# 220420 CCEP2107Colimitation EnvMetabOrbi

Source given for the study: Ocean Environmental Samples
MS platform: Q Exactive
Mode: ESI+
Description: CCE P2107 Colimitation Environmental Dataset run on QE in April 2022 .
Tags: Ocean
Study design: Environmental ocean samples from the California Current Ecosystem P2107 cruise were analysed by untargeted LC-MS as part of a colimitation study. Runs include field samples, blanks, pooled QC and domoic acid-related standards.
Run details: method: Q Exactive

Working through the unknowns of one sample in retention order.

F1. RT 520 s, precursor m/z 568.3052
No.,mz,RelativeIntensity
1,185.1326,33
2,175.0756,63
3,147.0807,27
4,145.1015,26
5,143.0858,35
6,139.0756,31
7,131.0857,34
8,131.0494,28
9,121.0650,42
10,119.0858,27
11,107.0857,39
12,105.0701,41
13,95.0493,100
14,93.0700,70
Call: Candidate ion formulas, none certain: C28H46N3O7S+ (score 0.60, explains 100%); C36H42NO5+ (score 0.14, explains 100%). If C28H46N3O7S+: assigned ions: 185.1326 C14H17+, 175.0756 C11H11O2+, 147.0807 C10H11O+, 145.1015 C11H13+, 143.0858 C11H11+, 139.0756 C8H11O2+, 131.0857 C10H11+, 131.0494 C9H7O+, 121.0650 C8H9O+, 119.0858 C9H11+, 107.0857 C8H11+, 105.0701 C8H9+, 95.0493 C6H7O+, 93.0700 C7H9+.

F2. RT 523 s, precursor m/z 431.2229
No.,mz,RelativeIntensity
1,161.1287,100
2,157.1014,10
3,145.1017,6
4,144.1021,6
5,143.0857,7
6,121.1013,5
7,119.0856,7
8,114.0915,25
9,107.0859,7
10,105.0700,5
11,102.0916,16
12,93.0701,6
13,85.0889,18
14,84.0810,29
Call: Small ions: 161.1287 C7H17N2O2+, 157.1014 C12H13+, 145.1017 C11H13+, 144.1021 C7H14NO2+, 143.0857 C11H11+, 119.0856 C9H11+, 114.0915 C6H12NO+, 107.0859 C8H11+, 105.0700 C8H9+, 102.0916 C5H12NO+, 93.0701 C7H9+, 84.0810 C5H10N+. Commonly read as 84.0810 (lysine or pipecolate immonium), though other structures fit.

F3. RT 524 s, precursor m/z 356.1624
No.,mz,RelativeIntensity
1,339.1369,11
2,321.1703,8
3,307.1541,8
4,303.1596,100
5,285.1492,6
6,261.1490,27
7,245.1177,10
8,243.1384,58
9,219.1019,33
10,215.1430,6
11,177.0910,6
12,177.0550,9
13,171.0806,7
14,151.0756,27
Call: Tentative composition C18H27ClNO4+. Confidence 0.76.
Assigned peaks: 151.0756 C9H11O2+; 171.0806 C12H11O+; 177.0550 C10H9O3+; 177.0910 C11H13O2+; 215.1430 C15H19O+; 219.1019 C13H15O3+; 243.1384 C16H19O2+; 245.1177 C15H17O3+; 261.1490 C16H21O3+ (C2H6ClNO lost); 339.1369 C18H24ClO4+ (NH3 lost)

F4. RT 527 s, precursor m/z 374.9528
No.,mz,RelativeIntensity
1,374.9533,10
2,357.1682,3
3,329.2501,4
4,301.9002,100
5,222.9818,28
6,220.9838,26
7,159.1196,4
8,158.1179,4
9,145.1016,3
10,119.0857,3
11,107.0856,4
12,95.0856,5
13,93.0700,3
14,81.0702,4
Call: Candidate ion formulas, none certain: C16H9BrClN2O2+ (score 0.12, explains 47%). Small ions: 95.0856 C7H11+.

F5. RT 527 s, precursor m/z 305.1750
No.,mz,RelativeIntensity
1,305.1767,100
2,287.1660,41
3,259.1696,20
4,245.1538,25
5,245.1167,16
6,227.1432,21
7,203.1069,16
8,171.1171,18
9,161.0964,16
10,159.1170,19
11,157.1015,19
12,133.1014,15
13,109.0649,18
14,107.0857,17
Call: The ion is C18H25O4+. Confidence 0.99.
Chance of each structure for C18H24O4 [M+H]+: C=C1CCC(C2CC(=O)OC2=O)C(=O)CCC2C1CC2(C)C, p=0.06; CC1=CC(=O)C(C)(CCC(=O)O)C2C3CC4CC12CC4(C)O3, p=0.04; not listed, p=0.90
Assigned peaks: 107.0857 C8H11+; 109.0649 C7H9O+; 133.1014 C10H13+; 157.1015 C12H13+; 159.1170 C12H15+; 161.0964 C11H13O+; 171.1171 C13H15+; 203.1069 C13H15O2+; 227.1432 C16H19O+ (C2H6O3 lost); 245.1167 C15H17O3+ (C3H8O lost); 245.1538 C16H21O2+ (C2H4O2 lost); 259.1696 C17H23O2+ (CH2O2 lost); 305.1767 precursor

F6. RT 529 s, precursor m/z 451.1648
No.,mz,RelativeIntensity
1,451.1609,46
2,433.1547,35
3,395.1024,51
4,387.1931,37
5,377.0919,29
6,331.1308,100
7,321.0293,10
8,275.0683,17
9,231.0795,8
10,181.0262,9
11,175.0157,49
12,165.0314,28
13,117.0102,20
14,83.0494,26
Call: Tentative composition C19H33O8P2+. Confidence 0.61.
Assigned peaks: 83.0494 C5H7O+; 165.0314 C5H10O4P+; 175.0157 C6H8O4P+; 181.0262 C5H10O5P+; 321.0293 C11H15O7P2+; 377.0919 C15H23O7P2+ (C4H10O lost); 395.1024 C15H25O8P2+ (C4H8 lost); 433.1547 C19H31O7P2+ (H2O lost); 451.1609 precursor

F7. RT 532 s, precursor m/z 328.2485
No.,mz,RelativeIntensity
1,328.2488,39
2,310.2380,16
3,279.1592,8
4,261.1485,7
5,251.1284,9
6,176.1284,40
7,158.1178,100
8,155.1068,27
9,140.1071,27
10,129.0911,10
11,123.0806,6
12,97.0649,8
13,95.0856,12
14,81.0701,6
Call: [M+H]+ of C18H33NO4; probably CC(C)CC1NC(=O)CCCCCCCC(C)OC(=O)CC1O or a near isomer. Confidence 0.77.
Assigned peaks: 81.0701 C6H9+; 95.0856 C7H11+; 97.0649 C6H9O+; 123.0806 C8H11O+; 129.0911 C7H13O2+; 140.1071 C8H14NO+; 155.1068 C9H15O2+; 158.1178 C8H16NO2+; 176.1284 C8H18NO3+; 310.2380 C18H32NO3+ (H2O lost); 328.2488 precursor

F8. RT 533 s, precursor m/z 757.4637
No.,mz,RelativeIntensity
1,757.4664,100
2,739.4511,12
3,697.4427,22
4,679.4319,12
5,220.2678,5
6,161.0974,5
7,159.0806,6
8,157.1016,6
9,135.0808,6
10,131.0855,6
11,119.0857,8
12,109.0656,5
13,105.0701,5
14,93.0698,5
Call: Tentative composition C42H65N2O10+. This scan alone may not settle the call. Confidence 0.86.
Assigned peaks: 93.0698 C7H9+; 105.0701 C8H9+; 109.0656 C7H9O+; 119.0857 C9H11+; 131.0855 C10H11+; 135.0808 C9H11O+; 157.1016 C12H13+; 159.0806 C11H11O+; 679.4319 C40H59N2O7+ (C2H6O3 lost); 697.4427 C40H61N2O8+ (C2H4O2 lost); 757.4664 precursor

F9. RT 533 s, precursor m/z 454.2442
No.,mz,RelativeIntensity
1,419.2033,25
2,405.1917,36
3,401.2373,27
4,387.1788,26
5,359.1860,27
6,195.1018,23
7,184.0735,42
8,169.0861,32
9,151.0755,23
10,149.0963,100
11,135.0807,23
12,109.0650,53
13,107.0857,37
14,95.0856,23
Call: Candidate ion formulas, none certain: C23H36NO8+ (score 0.60, explains 86%). If C23H36NO8+: fragment formulas: 405.1917 C22H29O7+, 359.1860 C21H27O5+, 195.1018 C11H15O3+, 169.0861 C9H13O3+, 151.0755 C9H11O2+, 149.0963 C10H13O+, 135.0807 C9H11O+, 109.0650 C7H9O+, 107.0857 C8H11+, 95.0856 C7H11+.

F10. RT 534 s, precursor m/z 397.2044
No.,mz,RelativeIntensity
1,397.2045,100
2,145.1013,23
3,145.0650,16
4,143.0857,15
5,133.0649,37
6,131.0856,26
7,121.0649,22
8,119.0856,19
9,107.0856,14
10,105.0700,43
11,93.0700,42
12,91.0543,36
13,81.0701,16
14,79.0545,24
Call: Candidate ion formulas, none certain: C21H33O5S+ (score 0.56, explains 100%); C24H30ClN2O+ (score 0.17, explains 100%). Top candidate: [M+H]+ of C21H32O5S. If C21H33O5S+: fragments: 145.1013 C11H13+, 145.0650 C10H9O+, 143.0857 C11H11+, 133.0649 C9H9O+, 131.0856 C10H11+, 121.0649 C8H9O+, 119.0856 C9H11+, 107.0856 C8H11+, 105.0700 C8H9+, 93.0700 C7H9+, 91.0543 C7H7+, 81.0701 C6H9+, 79.0545 C6H7+.

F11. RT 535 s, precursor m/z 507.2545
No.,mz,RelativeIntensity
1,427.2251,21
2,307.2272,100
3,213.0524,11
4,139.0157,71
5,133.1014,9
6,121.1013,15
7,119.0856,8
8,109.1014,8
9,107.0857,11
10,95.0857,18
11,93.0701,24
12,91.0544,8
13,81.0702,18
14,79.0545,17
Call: Small ions: 133.1014 C10H13+, 121.1013 C9H13+, 119.0856 C9H11+, 109.1014 C8H13+, 107.0857 C8H11+, 95.0857 C7H11+, 93.0701 C7H9+, 91.0544 C7H7+, 81.0702 C6H9+, 79.0545 C6H7+.

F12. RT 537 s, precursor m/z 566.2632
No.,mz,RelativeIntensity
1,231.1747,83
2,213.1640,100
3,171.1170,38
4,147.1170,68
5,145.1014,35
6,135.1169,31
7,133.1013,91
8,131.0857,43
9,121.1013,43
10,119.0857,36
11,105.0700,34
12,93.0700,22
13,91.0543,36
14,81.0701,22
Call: Tentatively the lipid SQMG 16:4 (C25H40O11S, [M+NH4]+). Confidence 0.56.
Assigned peaks: 81.0701 C6H9+; 91.0543 C7H7+; 93.0700 C7H9+; 105.0700 C8H9+; 119.0857 C9H11+; 121.1013 C9H13+; 131.0857 C10H11+; 133.1013 C10H13+; 135.1169 C10H15+; 145.1014 C11H13+; 147.1170 C11H15+; 171.1170 C13H15+; 213.1640 C16H21+; 231.1747 C16H23O+

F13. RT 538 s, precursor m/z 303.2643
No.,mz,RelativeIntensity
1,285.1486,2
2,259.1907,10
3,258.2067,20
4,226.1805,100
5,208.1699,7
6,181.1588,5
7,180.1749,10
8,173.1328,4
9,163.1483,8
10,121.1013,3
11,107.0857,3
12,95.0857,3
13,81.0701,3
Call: Tentative composition C16H35N2O3+. Confidence 0.60.
Assigned peaks: 163.1483 C12H19+; 208.1699 C13H22NO+ (C3H13NO2 lost); 226.1805 C13H24NO2+ (C3H11NO lost); 258.2067 C14H28NO3+ (C2H7N lost)

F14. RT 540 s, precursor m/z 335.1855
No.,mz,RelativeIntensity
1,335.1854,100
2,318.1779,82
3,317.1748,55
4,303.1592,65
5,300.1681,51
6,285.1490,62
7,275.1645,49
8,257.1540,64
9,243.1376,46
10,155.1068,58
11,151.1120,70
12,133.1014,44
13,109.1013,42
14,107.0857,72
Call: The ion is C19H27O5+. Confidence 1.00.
Assigned peaks: 107.0857 C8H11+; 109.1013 C8H13+; 133.1014 C10H13+; 151.1120 C10H15O+; 155.1068 C9H15O2+; 243.1376 C16H19O2+ (C3H8O3 lost); 257.1540 C17H21O2+ (C2H6O3 lost); 275.1645 C17H23O3+ (C2H4O2 lost); 285.1490 C18H21O3+ (CH6O2 lost); 303.1592 C18H23O4+ (CH4O lost); 317.1748 C19H25O4+ (H2O lost); 335.1854 precursor

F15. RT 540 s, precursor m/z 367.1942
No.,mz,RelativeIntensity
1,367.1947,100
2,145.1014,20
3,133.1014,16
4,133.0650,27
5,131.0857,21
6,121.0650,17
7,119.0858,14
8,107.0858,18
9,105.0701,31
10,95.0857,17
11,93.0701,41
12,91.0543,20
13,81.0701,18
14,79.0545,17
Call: Candidate ion formulas, none certain: C20H31O4S+ (score 0.85, explains 100%); C23H28ClN2+ (score 0.12, explains 92%). Top candidate: [M+H]+ of C20H30O4S. If C20H31O4S+: assigned ions: 145.1014 C11H13+, 133.1014 C10H13+, 133.0650 C9H9O+, 131.0857 C10H11+, 121.0650 C8H9O+, 119.0858 C9H11+, 107.0858 C8H11+, 105.0701 C8H9+, 95.0857 C7H11+, 93.0701 C7H9+, 91.0543 C7H7+, 81.0701 C6H9+, 79.0545 C6H7+.
